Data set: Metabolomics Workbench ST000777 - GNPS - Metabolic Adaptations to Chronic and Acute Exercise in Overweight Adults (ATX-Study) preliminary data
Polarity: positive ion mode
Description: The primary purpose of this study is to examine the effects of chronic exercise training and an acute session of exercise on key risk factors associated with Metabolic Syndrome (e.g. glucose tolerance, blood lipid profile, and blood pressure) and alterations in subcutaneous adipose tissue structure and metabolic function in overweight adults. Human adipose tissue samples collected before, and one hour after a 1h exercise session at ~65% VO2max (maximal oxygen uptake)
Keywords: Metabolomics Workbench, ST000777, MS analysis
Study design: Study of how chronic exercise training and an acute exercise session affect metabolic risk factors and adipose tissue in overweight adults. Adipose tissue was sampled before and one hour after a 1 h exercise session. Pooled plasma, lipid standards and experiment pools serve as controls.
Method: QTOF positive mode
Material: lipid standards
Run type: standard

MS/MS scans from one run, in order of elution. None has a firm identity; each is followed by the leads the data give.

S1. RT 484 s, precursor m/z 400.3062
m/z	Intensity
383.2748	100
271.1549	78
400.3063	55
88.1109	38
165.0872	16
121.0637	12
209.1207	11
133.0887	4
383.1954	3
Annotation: Ion formula C22H42NO5+; adduct and structure open.
Peak formulas, by exact mass: 121.0637 C8H9O+ | 271.1549 C14H23O5+ | 400.3063 C22H42NO5+ precursor

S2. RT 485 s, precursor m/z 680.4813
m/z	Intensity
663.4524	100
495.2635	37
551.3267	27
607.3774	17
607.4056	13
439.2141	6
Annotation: Likely Tris(2,4-di-tert-butylphenyl)phosphate, CC(C)(C)c1ccc(OP(=O)(Oc2ccc(C(C)(C)C)cc2C(C)(C)C)Oc2ccc(C(C)(C)C)cc2C(C)(C)C)c(C(C)(C)C)c1 or a close isomer (C42H63O4P, [M+NH4]+).
Peak formulas, by exact mass: 495.2635 C30H40O4P+ | 551.3267 C34H48O4P+ | 663.4524 C42H64O4P+ (loss of NH3)
Structure candidates for C42H63O4P [M+NH4]+, most likely first: Tris(2,4-di-tert-butylphenyl)phosphate, CC(C)(C)c1ccc(OP(=O)(Oc2ccc(C(C)(C)C)cc2C(C)(C)C)Oc2ccc(C(C)(C)C)cc2C(C)(C)C)c(C(C)(C)C)c1, p=0.35 | something else, p=0.65

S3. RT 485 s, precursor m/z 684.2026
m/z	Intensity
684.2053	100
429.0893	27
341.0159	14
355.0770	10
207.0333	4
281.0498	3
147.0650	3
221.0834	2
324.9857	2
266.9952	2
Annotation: Likely siloxane background ion.

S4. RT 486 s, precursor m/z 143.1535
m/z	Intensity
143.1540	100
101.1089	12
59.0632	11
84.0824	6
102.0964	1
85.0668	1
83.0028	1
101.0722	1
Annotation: Tentative composition C8H19N2+. The call may need more than this one scan.

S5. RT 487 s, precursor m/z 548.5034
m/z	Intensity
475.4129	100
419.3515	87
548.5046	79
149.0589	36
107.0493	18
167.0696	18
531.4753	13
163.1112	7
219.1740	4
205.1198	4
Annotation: Likely Irganox 1076, CCCCCCCCCCCCCCCCCCOC(=O)CCc1cc(C(C)(C)C)c(O)c(C(C)(C)C)c1 or a close isomer (C35H62O3, [M+NH4]+).
Peak formulas, by exact mass: 107.0493 C7H7O+ | 149.0589 C9H9O2+ | 163.1112 C11H15O+ | 167.0696 C9H11O3+ | 419.3515 C27H47O3+ | 475.4129 C31H55O3+ (loss of C4H11N) | 531.4753 C35H63O3+ (loss of NH3) | 548.5046 C35H66NO3+ precursor
Structure candidates for C35H62O3 [M+NH4]+, most likely first: Irganox 1076, CCCCCCCCCCCCCCCCCCOC(=O)CCc1cc(C(C)(C)C)c(O)c(C(C)(C)C)c1, p=0.42 | octadecyl 3-(2,3-ditert-butyl-4-hydroxyphenyl)propanoate, CCCCCCCCCCCCCCCCCCOC(=O)CCc1ccc(O)c(C(C)(C)C)c1C(C)(C)C, p=0.03 | something else, p=0.55

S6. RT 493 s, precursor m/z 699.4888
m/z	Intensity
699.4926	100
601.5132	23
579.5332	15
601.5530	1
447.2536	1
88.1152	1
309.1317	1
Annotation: Tentative composition C39H72O8P+. This scan alone may not settle the call.

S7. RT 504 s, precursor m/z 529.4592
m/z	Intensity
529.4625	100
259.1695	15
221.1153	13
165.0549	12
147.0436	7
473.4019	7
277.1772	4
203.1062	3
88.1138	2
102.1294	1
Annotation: [M+H]+ of C35H60O3; a weak lead is CCCCCCCCCCCCCCCCCCOC(=O)C=Cc1cc(C(C)(C)C)c(O)c(C(C)(C)C)c1 or something close to it.
Peak formulas, by exact mass: 147.0436 C9H7O2+ | 165.0549 C9H9O3+ | 203.1062 C13H15O2+ | 259.1695 C17H23O2+ | 473.4019 C31H53O3+ (loss of C4H8) | 529.4625 C35H61O3+ precursor
Structure candidates for C35H60O3 [M+H]+, most likely first: CCCCCCCCCCCCCCCCCCOC(=O)C=Cc1cc(C(C)(C)C)c(O)c(C(C)(C)C)c1, p=0.67 | something else, p=0.33

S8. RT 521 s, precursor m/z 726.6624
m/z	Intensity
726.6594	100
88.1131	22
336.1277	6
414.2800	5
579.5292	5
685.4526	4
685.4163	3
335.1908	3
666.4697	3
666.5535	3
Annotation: Tentative composition C44H88NO6+. This scan alone may not settle the call.

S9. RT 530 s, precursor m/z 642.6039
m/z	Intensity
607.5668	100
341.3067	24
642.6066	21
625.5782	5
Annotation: Tentative composition C39H80NO5+.
Peak formulas, by exact mass: 341.3067 C21H41O3+ | 607.5668 C39H75O4+ (loss of H2O + NH3) | 625.5782 C39H77O5+ (loss of NH3) | 642.6066 C39H80NO5+ precursor

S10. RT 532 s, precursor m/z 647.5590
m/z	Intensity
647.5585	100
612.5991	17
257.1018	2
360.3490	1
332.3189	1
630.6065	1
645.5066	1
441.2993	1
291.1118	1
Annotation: Tentative composition C39H76NaO5+.

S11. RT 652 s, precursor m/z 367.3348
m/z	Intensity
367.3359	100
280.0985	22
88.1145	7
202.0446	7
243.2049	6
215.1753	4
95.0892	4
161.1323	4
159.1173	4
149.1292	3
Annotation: Fragments with one fitting formula: 161.1323 C12H17+, 159.1173 C12H15+.

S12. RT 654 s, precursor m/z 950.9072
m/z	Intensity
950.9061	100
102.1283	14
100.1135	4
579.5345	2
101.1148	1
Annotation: Tentative composition C60H120NO6+.
Peak formulas, by exact mass: 579.5345 C37H71O4+ | 950.9061 C60H120NO6+ precursor

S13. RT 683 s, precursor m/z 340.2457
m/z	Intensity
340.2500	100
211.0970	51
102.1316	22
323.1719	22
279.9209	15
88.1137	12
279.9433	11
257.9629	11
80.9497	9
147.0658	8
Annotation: Tentative composition C19H34NO4+. This scan alone may not settle the call.

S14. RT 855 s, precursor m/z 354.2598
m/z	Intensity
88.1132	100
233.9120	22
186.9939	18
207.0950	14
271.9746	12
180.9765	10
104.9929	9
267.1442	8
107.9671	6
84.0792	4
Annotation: Tentative composition C20H36NO4+.
Peak formulas, by exact mass: 88.1132 C5H14N+

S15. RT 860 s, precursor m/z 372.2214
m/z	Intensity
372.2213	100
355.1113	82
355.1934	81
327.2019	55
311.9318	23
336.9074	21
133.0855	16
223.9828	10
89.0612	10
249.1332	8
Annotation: Neutral losses: CH3NO to 327.2019.

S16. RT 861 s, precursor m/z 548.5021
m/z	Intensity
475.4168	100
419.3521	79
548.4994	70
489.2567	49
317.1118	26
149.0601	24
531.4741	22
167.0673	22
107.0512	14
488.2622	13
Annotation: [M+NH4]+ of C35H62O3; a weak lead is Irganox 1076, CCCCCCCCCCCCCCCCCCOC(=O)CCc1cc(C(C)(C)C)c(O)c(C(C)(C)C)c1 or something close to it. This scan alone may not settle the call.
Peak formulas, by exact mass: 149.0601 C9H9O2+ | 419.3521 C27H47O3+ | 475.4168 C31H55O3+ (loss of C4H11N) | 531.4741 C35H63O3+ (loss of NH3) | 548.4994 C35H66NO3+ precursor
Structure candidates for C35H62O3 [M+NH4]+, most likely first: Irganox 1076, CCCCCCCCCCCCCCCCCCOC(=O)CCc1cc(C(C)(C)C)c(O)c(C(C)(C)C)c1, p=0.62 | something else, p=0.38

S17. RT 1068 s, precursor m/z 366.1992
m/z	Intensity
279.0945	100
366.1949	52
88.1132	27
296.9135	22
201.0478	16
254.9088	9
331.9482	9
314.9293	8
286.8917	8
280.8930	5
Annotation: Fragments with one fitting formula: 88.1132 C5H14N+. Ranked ion formulas (unconfirmed): C22H28N3S+ (49% of fragment height).

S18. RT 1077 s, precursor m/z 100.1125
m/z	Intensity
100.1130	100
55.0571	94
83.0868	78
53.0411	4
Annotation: Ion formula C6H14N+; adduct and structure open.

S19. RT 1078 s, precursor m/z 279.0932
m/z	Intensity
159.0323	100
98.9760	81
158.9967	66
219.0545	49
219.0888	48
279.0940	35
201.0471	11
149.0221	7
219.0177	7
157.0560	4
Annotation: Likely metal adduct ion.

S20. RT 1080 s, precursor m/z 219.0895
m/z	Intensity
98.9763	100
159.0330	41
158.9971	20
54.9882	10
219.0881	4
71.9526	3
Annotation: Likely metal adduct ion.

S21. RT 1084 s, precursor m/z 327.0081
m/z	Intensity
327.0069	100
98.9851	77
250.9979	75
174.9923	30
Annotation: Tentative composition C9H19Cl3O4P+.

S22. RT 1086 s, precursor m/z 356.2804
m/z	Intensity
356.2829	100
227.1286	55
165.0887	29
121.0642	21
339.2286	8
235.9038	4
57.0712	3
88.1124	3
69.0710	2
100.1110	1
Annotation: [M+NH4]+ of C20H34O4; best candidate, uncertain: CC(C)(C)CC(C)(C)c1ccc(OCCOCCOCCO)cc1.
Peak formulas, by exact mass: 69.0710 C5H9+ | 121.0642 C8H9O+ | 227.1286 C12H19O4+ | 356.2829 C20H38NO4+ precursor
Structure candidates for C20H34O4 [M+NH4]+, most likely first: CC(C)(C)CC(C)(C)c1ccc(OCCOCCOCCO)cc1, p=0.62 | CCCCCC(C)(C)c1ccc(OCCOCCOCCO)cc1, p=0.06 | something else, p=0.32

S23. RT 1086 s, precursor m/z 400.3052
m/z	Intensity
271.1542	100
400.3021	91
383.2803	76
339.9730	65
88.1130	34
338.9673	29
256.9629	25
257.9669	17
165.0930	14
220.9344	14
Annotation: Neutral losses: NH3 to 383.2803. Fragments with one fitting formula: 88.1130 C5H14N+.

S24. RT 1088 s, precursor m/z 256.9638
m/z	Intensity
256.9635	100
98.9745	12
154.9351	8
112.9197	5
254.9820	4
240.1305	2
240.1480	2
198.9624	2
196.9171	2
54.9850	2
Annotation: Likely inorganic or metal-containing ion.

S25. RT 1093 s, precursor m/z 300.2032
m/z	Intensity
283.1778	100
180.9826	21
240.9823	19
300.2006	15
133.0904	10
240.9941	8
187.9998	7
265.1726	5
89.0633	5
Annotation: Neutral losses: NH3 to 283.1778.

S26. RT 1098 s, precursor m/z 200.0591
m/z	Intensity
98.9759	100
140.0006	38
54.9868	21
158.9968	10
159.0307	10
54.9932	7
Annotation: Probably not a sample metabolite as such: calcium adduct ion, CaC7H14NO3+.

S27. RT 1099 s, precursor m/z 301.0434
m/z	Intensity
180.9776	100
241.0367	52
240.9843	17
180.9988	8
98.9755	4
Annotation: Likely inorganic or metal-containing ion.

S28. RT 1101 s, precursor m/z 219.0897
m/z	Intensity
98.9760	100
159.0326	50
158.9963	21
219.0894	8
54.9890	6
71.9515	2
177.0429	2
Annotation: Likely metal adduct ion.

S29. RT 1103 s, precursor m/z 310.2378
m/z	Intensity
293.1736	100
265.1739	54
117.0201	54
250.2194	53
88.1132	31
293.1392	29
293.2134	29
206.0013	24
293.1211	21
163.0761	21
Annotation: Neutral losses: NH3 to 293.2134. Fragments with one fitting formula: 88.1132 C5H14N+.

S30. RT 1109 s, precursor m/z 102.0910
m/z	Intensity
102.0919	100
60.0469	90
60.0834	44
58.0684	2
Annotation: Tentative composition C5H12NO+.

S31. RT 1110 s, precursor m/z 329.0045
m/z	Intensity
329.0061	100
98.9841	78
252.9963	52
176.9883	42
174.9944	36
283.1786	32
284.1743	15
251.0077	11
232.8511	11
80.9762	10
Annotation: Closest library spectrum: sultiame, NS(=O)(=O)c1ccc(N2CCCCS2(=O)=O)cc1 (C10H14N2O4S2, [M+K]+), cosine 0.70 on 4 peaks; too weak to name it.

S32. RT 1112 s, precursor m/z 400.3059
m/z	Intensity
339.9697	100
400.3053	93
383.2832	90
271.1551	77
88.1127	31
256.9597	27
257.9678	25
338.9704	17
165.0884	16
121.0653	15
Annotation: Fragments with one fitting formula: 88.1127 C5H14N+.

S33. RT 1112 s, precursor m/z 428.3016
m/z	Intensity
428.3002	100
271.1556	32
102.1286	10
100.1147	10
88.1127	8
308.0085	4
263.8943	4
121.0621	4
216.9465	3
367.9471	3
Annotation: Fragments with one fitting formula: 102.1286 C6H16N+, 88.1127 C5H14N+.

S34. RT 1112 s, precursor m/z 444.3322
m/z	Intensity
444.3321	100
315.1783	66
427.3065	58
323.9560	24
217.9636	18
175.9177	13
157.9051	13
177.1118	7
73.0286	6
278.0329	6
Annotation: Neutral losses: NH3 to 427.3065. Fragments with one fitting formula: 73.0286 C3H5O2+.

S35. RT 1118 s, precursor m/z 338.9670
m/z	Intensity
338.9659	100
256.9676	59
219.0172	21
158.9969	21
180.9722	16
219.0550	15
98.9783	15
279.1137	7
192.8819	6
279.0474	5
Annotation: Likely inorganic or metal-containing ion.

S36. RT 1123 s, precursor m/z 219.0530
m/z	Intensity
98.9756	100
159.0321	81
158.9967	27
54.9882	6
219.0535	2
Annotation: Likely metal adduct ion.
